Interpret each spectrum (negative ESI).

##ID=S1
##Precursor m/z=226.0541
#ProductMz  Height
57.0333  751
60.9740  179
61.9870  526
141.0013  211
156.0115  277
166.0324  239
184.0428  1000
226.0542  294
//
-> Mass differences fit C2H2O to 184.0428, C2H4O2 to 166.0324. Retention time: 10.6 min. CE 40.

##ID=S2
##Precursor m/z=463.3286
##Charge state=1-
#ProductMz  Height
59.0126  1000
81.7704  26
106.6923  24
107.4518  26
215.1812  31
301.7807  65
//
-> Tentative composition C24H47O8-. Retention time: 10.7 min. CE 40.

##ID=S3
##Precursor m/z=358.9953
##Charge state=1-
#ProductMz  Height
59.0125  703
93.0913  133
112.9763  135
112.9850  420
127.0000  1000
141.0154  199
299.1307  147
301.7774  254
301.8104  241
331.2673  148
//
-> Probably not a sample metabolite as such: salt cluster ion, C8H9O8F3Na3-. Confidence 0.96. Retention time: 10.4 min. CE 40.

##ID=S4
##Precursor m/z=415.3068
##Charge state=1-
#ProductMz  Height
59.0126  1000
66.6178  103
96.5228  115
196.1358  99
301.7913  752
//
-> Tentative composition C23H43O6-. A better scan would help confirm this. Retention time: 10.6 min. CE 40.

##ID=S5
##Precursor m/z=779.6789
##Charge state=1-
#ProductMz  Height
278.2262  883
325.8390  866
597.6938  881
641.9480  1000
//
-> Tentative composition C48H91O7-. A better scan would help confirm this. Some main peaks are unassigned, so the spectrum may be mixed. Retention time: 10.2 min. CE 40.

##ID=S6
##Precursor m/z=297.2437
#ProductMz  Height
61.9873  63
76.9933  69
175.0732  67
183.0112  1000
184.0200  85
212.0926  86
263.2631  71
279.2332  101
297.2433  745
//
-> Ion formula C18H33O3-; adduct and structure open. The spectrum may be mixed. Retention time: 10.6 min. CE 40.

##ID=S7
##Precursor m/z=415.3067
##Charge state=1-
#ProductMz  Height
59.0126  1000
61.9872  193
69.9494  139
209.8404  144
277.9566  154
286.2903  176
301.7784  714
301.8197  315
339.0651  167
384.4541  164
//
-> Tentative composition C23H43O6-. A better scan would help confirm this. Some main peaks are unassigned, so the spectrum may be mixed. Retention time: 10.6 min. CE 40.

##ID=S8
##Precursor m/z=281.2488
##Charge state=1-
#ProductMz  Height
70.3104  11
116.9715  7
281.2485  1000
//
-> Tentative composition C18H33O2-. A better scan would help confirm this. Retention time: 10.6 min. CE 40.

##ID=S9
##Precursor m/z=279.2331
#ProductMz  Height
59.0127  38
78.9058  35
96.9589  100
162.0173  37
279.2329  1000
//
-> Tentative composition C18H31O2-. A better scan would help confirm this. Retention time: 10.3 min. CE 40.

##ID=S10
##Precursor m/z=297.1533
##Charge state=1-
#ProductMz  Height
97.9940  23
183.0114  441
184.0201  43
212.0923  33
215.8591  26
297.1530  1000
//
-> Reads as metal adduct ion. Confidence 0.59. Retention time: 10.4 min. CE 40.

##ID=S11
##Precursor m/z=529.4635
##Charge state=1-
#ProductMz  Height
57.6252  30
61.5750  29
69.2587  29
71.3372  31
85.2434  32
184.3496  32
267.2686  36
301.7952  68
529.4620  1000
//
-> Tentative composition C35H61O3-. Retention time: 10.5 min. CE 40.

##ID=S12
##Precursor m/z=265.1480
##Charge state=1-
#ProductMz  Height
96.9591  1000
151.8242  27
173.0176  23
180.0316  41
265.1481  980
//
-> C12H25O4S-; most likely C12H26O4S as [M-H]-. No structure assigned. Likely class: Organic sulfuric acids and derivatives. A better scan would help confirm this. Confidence 0.71. Retention time: 10.4 min. CE 40.
Fragment ions: m/z 96.9591 HO4S-; m/z 265.1481 C12H25O4S- (precursor)
Possible structures for C12H26O4S [M-H]- (probability): Dodecyl sulfate, CCCCCCCCCCCCOS(=O)(=O)O, p=0.25; something else, p=0.75

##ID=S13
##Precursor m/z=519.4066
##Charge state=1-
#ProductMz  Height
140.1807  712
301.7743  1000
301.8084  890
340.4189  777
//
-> Tentative composition C32H55O5-. Some main peaks are unassigned, so the spectrum may be mixed. Retention time: 10.2 min. CE 40.

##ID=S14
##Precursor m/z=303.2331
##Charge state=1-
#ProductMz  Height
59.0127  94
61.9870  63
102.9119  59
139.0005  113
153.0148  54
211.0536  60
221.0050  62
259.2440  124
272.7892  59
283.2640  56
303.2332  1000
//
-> Tentative composition C20H31O2-. Retention time: 10.5 min. CE 40.

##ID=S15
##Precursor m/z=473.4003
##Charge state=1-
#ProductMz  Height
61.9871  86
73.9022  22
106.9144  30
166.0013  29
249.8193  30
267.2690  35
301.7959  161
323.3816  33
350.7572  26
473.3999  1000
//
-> Tentative composition C31H53O3-. A better scan would help confirm this. Retention time: 10.5 min. CE 40.

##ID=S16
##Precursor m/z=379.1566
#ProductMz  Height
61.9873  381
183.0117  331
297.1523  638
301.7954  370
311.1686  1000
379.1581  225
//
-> Tentative composition C18H28NaO5S-. Likely class: Benzene and substituted derivatives. Another ion of the same compound would help confirm this. Confidence 0.90. Retention time: 10.7 min. CE 40.
Fragment ions: m/z 183.0117 C8H7O3S-; m/z 297.1523 C16H25O3S- (C2H3NaO2 lost); m/z 311.1686 C17H27O3S- (CHNaO2 lost); m/z 379.1581 C18H28NaO5S- (precursor)

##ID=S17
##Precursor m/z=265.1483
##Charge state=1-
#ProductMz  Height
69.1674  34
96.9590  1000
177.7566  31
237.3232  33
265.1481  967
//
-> Tentative composition C12H25O4S-. A better scan would help confirm this. Retention time: 10.3 min. CE 40.

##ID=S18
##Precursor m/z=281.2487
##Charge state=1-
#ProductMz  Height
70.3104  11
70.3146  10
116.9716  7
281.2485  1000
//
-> Tentative composition C18H33O2-. A better scan would help confirm this. Retention time: 10.3 min. CE 40.

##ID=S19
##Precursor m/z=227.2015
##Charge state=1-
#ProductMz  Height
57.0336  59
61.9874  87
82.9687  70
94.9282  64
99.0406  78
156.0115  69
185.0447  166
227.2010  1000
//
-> Tentative composition C14H27O2-. A better scan would help confirm this. Retention time: 10.4 min. CE 40.

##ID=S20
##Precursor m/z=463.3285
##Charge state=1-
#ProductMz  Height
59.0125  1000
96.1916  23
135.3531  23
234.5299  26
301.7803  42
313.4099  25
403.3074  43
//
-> Tentative composition C24H47O8-. A better scan would help confirm this. Retention time: 10.4 min. CE 40.

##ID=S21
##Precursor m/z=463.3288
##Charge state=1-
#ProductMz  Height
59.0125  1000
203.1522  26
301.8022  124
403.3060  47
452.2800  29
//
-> Tentative composition C24H47O8-. A better scan would help confirm this. Retention time: 10.4 min. CE 40.

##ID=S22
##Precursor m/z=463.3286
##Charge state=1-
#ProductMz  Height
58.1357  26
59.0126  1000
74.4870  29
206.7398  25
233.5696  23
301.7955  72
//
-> Tentative composition C24H47O8-. A better scan would help confirm this. Retention time: 10.5 min. CE 40.

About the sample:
Organism or sample type: Homo sapiens; Rickettsia parkeri
Instrument: Thermo Q Exactive HF hybrid Orbitrap
Preparation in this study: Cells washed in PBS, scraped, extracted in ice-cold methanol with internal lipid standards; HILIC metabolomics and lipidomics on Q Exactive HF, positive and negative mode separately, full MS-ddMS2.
Study design: Human A549 lung cells were infected with the obligate intracellular bacterium Rickettsia parkeri or mock-infected, and analysed by metabolomics and lipidomics after 4 days. The aim was to find host metabolic pathways depleted in infected cells that match pathways predicted to be lost in Rickettsiaceae.
Strain: A549
Treatment: Rickettsia parkeri infection
Material: A549 cells
Time: 4 days
Data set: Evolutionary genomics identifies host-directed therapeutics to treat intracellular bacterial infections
